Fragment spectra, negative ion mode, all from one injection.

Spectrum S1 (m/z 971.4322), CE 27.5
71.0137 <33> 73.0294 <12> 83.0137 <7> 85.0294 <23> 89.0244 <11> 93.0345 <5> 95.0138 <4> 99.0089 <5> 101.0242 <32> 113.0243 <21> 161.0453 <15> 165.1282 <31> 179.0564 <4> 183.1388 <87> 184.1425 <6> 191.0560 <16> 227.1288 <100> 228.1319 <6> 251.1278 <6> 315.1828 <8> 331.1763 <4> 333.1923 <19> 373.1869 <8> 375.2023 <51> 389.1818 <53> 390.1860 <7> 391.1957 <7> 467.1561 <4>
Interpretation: By mass alone: 165.1282 C11H17O-, 161.0453 C6H9O5-, 113.0243 C5H5O3-, 101.0242 C4H5O3-, 89.0244 C3H5O3-, 85.0294 C4H5O2-, 83.0137 C4H3O2-, 73.0294 C3H5O2-, 71.0137 C3H3O2-. Often a marker: 113.0243 (hexuronic acid or hexose fragment); isomers are possible.

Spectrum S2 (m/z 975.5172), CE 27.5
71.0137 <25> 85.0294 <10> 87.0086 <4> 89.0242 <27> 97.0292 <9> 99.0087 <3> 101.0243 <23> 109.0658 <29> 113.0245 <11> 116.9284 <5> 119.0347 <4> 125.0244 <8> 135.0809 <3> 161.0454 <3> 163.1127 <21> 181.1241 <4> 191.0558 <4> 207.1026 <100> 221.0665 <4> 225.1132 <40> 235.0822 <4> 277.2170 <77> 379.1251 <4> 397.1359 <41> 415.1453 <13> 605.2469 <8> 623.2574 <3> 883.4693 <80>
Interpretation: By mass alone: 163.1127 C11H15O-, 125.0244 C6H5O3-, 113.0245 C5H5O3-, 109.0658 C7H9O-, 101.0243 C4H5O3-, 97.0292 C5H5O2-, 89.0242 C3H5O3-, 85.0294 C4H5O2-, 71.0137 C3H3O2-. Often a marker: 89.0242 (lactate); isomers are possible.

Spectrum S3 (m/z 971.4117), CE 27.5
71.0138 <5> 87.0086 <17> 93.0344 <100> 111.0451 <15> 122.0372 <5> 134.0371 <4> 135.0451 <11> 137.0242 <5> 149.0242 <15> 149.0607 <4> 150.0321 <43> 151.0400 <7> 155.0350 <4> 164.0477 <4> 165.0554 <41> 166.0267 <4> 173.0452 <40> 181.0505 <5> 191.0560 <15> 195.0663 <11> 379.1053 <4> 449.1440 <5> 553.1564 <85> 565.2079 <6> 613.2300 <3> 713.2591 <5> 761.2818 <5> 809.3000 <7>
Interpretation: By mass alone: 111.0451 C6H7O2-, 93.0344 C6H5O-, 87.0086 C3H3O3-. Often a marker: 93.0344 (phenolate); isomers are possible.

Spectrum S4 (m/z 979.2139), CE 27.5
85.0294 <11>(C4H5O2-) 87.0086 <3> 93.0344 <15>(C6H5O-) 109.0294 <9>(C6H5O2-) 127.0399 <3> 131.0503 <2> 143.0501 <6>(C10H7O-) 145.0293 <4> 146.0372 <4> 147.0451 <6>(C9H7O2-) 173.0450 <4>(C7H9O5-) 191.0560 <100>(C7H11O6-) 223.0765 <5>(C15H11O2-) 229.0142 <6> 233.0606 <7>(C16H9O2-) 235.0760 <4>(C16H11O2-) 237.0555 <8>(C15H9O3-) 250.0631 <4> 251.0712 <60>(C16H11O3-) 252.0751 <2> 253.0868 <19>(C16H13O3-) 261.0553 <8>(C17H9O3-) 269.0810 <2> 277.0494 <2> 278.0583 <7> 279.0661 <42>(C17H11O4-) 323.0561 <89>(C18H11O6-) 515.1193 <87>(C25H23O12-)
Interpretation: Ion formula probably C46H43O24-.

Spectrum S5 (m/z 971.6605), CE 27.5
71.0501 <2> 377.2846 <2> 393.3180 <2> 423.3279 <4> 425.3056 <3> 437.3066 <2> 441.3369 <2> 455.3163 <1> 467.3166 <18>(C30H43O4-) 485.3274 <100>(C30H45O5-) 486.3301 <3>
Interpretation: Ion formula probably C60H91O10-.

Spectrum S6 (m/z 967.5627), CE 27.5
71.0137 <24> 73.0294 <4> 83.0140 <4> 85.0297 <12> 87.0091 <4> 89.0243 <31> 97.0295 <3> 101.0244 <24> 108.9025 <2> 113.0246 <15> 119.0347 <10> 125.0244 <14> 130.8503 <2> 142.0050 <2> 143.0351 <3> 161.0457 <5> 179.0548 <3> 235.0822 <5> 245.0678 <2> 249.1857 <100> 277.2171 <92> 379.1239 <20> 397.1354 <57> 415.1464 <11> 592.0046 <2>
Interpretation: By mass alone: 125.0244 C6H5O3-, 113.0246 C5H5O3-, 101.0244 C4H5O3-, 89.0243 C3H5O3-, 85.0297 C4H5O2-, 71.0137 C3H3O2-. Often a marker: 113.0246 (hexuronic acid or hexose fragment), 89.0243 (lactate); isomers are possible.

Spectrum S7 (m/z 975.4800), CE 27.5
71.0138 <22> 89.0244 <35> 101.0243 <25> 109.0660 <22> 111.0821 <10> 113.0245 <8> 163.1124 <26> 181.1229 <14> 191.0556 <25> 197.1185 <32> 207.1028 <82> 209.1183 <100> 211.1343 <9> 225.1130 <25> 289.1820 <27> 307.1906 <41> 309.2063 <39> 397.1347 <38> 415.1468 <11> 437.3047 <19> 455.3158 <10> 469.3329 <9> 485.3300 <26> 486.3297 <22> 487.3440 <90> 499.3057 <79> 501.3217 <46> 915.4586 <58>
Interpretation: Precursor loses C2H4O2 to 915.4586. By mass alone: 163.1124 C11H15O-, 113.0245 C5H5O3-, 109.0660 C7H9O-, 101.0243 C4H5O3-, 89.0244 C3H5O3-, 71.0138 C3H3O2-. Often a marker: 89.0244 (lactate); isomers are possible.

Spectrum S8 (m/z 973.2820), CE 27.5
71.0138 <4>(C3H3O2-) 73.0295 <1> 85.0295 <2> 89.0243 <2> 101.0243 <3> 107.0139 <2> 109.0294 <2> 113.0244 <3> 121.0294 <2> 151.0036 <11> 161.0453 <2> 163.0034 <2> 178.9984 <6> 191.0561 <2> 221.0670 <2> 227.0349 <2> 243.0297 <8>(C13H7O5-) 245.0454 <1> 254.0215 <2> 255.0298 <22> 271.0247 <47> 272.0301 <2> 300.0274 <100>(C15H8O7-•) 301.0351 <37>(C15H9O7-) 423.1873 <2> 463.0882 <77>(C21H19O12-) 464.0927 <2> 465.1974 <9>(C20H33O12-)
Interpretation: Likely formula C42H54O26 ([M-H]-, ion C42H53O26-).

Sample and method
Organism listed for the study: Nerium oleander
Acquired on: Q Exactive
Data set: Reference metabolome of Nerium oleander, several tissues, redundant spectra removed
